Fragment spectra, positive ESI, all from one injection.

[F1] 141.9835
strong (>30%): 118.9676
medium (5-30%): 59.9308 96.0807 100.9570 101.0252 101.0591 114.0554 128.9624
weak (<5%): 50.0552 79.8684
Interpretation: Unknown. Eluted at 7.6 min.

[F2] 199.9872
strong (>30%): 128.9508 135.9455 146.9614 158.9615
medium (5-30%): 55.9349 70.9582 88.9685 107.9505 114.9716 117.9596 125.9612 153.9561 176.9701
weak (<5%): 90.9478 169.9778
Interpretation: Reads as inorganic or metal-containing ion. Confidence 0.80. Eluted at 8.0 min.

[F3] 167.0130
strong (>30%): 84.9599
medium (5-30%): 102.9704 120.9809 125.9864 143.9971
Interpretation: Reads as inorganic or metal-containing ion. Confidence 0.80. Eluted at 8.0 min.

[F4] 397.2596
strong (>30%): 267.1231 [C14H19O5+]
medium (5-30%): 71.0496 [C4H7O+] 83.0494 [C5H7O+] 101.0599 [C5H9O2+] 107.0492 [C7H7O+ hydroxybenzyl] 119.0706 [C5H11O3+] 149.0600 [C9H9O2+] 163.1120 [C11H15O+] 219.1745 [C15H23O+] 285.1337 [C14H21O6+] 323.1862 [C18H27O5+ (C4H10O lost)]
Interpretation: Likely CC(C)(C)c1cc(CCC(=O)OCC(CO)(CO)CO)cc(C(C)(C)C)c1O (C22H36O6, [M+H]+). Likely class: Fatty Acyls. Confidence 0.71. Eluted at 7.5 min.
Chance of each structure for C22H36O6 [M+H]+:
- 0.71 CC(C)(C)c1cc(CCC(=O)OCC(CO)(CO)CO)cc(C(C)(C)C)c1O
- 0.03 CC(C)(C)c1cc(CCC(=O)C(O)C(CO)(CO)CO)cc(C(C)(C)C)c1O
- 0.26 other

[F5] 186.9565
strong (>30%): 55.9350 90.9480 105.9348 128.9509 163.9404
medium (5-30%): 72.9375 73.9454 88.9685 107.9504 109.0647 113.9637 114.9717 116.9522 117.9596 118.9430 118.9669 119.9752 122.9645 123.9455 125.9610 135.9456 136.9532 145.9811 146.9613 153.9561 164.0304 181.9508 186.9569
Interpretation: Reads as inorganic or metal-containing ion. Confidence 0.80. Eluted at 7.9 min.

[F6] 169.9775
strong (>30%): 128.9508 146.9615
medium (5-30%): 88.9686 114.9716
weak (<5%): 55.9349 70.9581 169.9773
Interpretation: Reads as inorganic or metal-containing ion. Confidence 0.80. Eluted at 8.0 min.

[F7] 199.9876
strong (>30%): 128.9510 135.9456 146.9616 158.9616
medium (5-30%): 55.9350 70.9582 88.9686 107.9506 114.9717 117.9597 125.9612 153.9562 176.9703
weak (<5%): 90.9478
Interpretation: Reads as inorganic or metal-containing ion. Confidence 0.80. Eluted at 7.7 min.

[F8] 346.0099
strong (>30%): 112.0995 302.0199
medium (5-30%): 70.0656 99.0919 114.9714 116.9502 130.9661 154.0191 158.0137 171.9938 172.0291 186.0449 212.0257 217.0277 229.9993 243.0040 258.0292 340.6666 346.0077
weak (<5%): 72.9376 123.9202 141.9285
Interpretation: Losses from the precursor: CO2 to 302.0199. Eluted at 7.9 min.

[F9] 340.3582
strong (>30%): 155.1433 [C10H19O+] 340.3581 [C22H46NO+ precursor]
medium (5-30%): 71.0860 [C5H11+] 85.0651 [C5H9O+] 113.9636 141.9590
weak (<5%): 55.9349 57.0703 [C4H9+] 72.9374 81.0702 [C6H9+] 90.9477 99.0805 [C6H11O+] 113.9765 133.9664 159.9692 186.2222 [C12H28N+] 188.0143 212.0490 244.0401 276.0902 299.0830
Interpretation: Composition C22H46NO+; not identified further. A better scan would help confirm this. Confidence 0.94. Eluted at 7.6 min.

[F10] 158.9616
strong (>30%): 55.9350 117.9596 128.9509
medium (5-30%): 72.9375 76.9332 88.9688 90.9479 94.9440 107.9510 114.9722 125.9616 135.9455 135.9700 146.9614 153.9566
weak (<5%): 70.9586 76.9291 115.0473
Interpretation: Reads as inorganic or metal-containing ion. Confidence 0.80. Eluted at 7.9 min.

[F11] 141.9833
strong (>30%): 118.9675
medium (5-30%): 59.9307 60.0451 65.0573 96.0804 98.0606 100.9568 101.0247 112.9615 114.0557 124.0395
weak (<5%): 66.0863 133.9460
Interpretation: Not annotated. Eluted at 8.3 min.

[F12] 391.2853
strong (>30%): 149.0237 [C8H5O3+] 309.2578 [C23H33+ (CH6O4 lost)] 337.2538 [C24H33O+ (3 H2O lost)] 355.2634 [C24H35O2+ (2 H2O lost)]
medium (5-30%): 57.0705 [C4H9+] 71.0859 [C5H11+] 81.0701 [C6H9+] 95.0860 [C7H11+] 105.0703 [C8H9+] 107.0858 [C8H11+] 109.1006 [C8H13+] 119.0861 [C9H11+] 131.0854 [C10H11+] 133.1017 [C10H13+] 145.1013 [C11H13+] 147.1171 [C11H15+] 149.1332 [C11H17+] 159.1167 [C12H15+] 167.0344 [C8H7O4+] 173.1331 [C13H17+] 175.1492 [C13H19+] 199.1483 [C15H19+] 201.1641 [C15H21+] 227.1800 [C17H23+] 247.1712 319.2424 [C24H31+ (H8O4 lost)] 373.2749 [C24H37O3+ (H2O lost)]
Interpretation: [M+H]+ of C24H38O4; probably 12-Ketolithocholic acid, CC(CCC(=O)O)C1CCC2C3CCC4CC(O)CCC4(C)C3CC(=O)C12C or a near isomer. Likely class: Steroids and steroid derivatives. Confidence 0.76. Eluted at 7.7 min.
Chance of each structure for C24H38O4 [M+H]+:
- 0.29 12-Ketolithocholic acid, CC(CCC(=O)O)C1CCC2C3CCC4CC(O)CCC4(C)C3CC(=O)C12C
- 0.12 3beta-Hydroxy-11-oxo-5beta-cholan-24-oic Acid, CC(CCC(=O)O)C1CCC2C3CCC4CC(O)CCC4(C)C3C(=O)CC12C
- 0.06 3alpha,7beta-Dihydroxy-5beta-chol-22-en-24-oic Acid, CC(C=CC(=O)O)C1CCC2C3C(O)CC4CC(O)CCC4(C)C3CCC12C
- 0.05 7beta-Hydroxy-12-oxo-5beta-cholan-24-oic Acid, CC(CCC(=O)O)C1CCC2C3C(O)CC4CCCCC4(C)C3CC(=O)C12C
- 0.48 other

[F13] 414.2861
strong (>30%): 267.1232 285.1337 [C14H21O6+]
medium (5-30%): 101.0599 [C5H9O2+] 107.0494 [C7H7O+] 119.0705 [C5H11O3+] 149.0599 [C9H9O2+] 163.1122 [C11H15O+] 219.1754 [C15H23O+] 323.1862 341.1957 [C18H29O6+ (C4H11N lost)]
weak (<5%): 71.0495 [C4H7O+] 159.0809
Interpretation: Composition C22H40NO6+; not identified further. Confidence 0.99. Eluted at 7.5 min.

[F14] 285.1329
strong (>30%): 107.0493 [C7H7O+] 267.1231 [C14H19O5+ (H2O lost)]
medium (5-30%): 71.0495 [C4H7O+] 83.0493 [C5H7O+] 101.0599 [C5H9O2+] 119.0701 [C5H11O3+] 159.0810 [C11H11O+] 262.1398
weak (<5%): 55.0549 119.0495 [C8H7O+] 121.0649 [C8H9O+] 244.1307 249.1858 267.1962
Interpretation: Tentative composition C14H21O6+. A better scan would help confirm this. Confidence 0.81. Eluted at 7.5 min.

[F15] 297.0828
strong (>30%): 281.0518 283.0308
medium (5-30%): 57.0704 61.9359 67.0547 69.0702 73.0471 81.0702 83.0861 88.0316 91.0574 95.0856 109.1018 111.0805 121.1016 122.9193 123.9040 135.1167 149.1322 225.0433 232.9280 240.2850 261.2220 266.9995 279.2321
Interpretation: Reads as metal adduct ion. Confidence 0.80. Eluted at 8.4 min.

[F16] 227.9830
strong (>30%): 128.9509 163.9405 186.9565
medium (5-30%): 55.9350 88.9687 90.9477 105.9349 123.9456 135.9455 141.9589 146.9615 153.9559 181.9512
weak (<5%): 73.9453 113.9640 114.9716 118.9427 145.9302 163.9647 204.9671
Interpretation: Reads as inorganic or metal-containing ion. Confidence 0.80. Eluted at 7.9 min.

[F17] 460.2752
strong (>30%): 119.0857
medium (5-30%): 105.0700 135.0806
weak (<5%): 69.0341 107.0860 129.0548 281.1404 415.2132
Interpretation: Tentative formulas, best first: C19H42NO11+ (82% of fragment height). Eluted at 8.1 min.

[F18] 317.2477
strong (>30%): 97.0650 [C6H9O+] 109.0650 [C7H9O+] 317.2480 [C21H33O2+ precursor]
medium (5-30%): 95.0856 [C7H11+] 109.1015 [C8H13+] 121.1013 [C9H13+] 123.0804 [C8H11O+] 135.1167 [C10H15+] 177.1277 [C12H17O+] 281.2269 [C21H29+ (2 H2O lost)] 299.2379 [C21H31O+ (H2O lost)]
weak (<5%): 69.0704 [C5H9+] 79.0546 81.0701 [C6H9+] 83.0494 [C5H7O+] 93.0701 107.0860 [C8H11+] 119.0856 133.1011 147.1168 [C11H15+] 149.1331 [C11H17+] 159.1169 171.1171 173.1325 175.1482 203.1804 [C15H23+] 255.2114 [C19H27+ (C2H6O2 lost)] 273.2220 [C19H29O+ (C2H4O lost)]
Interpretation: [M+H]+ of C21H32O2; best candidate, uncertain: 20-hydroxypregn-4-en-3-one, CC(O)C1CCC2C3CCC4=CC(=O)CCC4(C)C3CCC12C. Likely class: Steroids and steroid derivatives. Confidence 0.56. Eluted at 7.7 min.
Chance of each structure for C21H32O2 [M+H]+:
- 0.56 20-hydroxypregn-4-en-3-one, CC(O)C1CCC2C3CCC4=CC(=O)CCC4(C)C3CCC12C
- 0.07 Calusterone, CC1CC2=CC(=O)CCC2(C)C2CCC3(C)C(CCC3(C)O)C12
- 0.04 CC1CC2=CC(=O)CCC2(C)C2CCC3(C)C(O)CCC3C12C
- 0.33 other

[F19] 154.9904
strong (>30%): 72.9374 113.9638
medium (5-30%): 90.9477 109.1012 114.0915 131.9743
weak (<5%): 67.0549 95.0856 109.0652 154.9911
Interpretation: Likely iron adduct ion: FeC4H7N2O+. Confidence 0.96. Eluted at 7.8 min.

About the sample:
Species: Mus musculus
Instrument: Q Exactive
Preparation in this study: Microflow LC on a Q Exactive.
Study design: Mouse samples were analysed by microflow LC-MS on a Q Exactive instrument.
Sample: method: microflow LC, Q Exactive
Title: 07192021 samples QE data
Tags: mouse
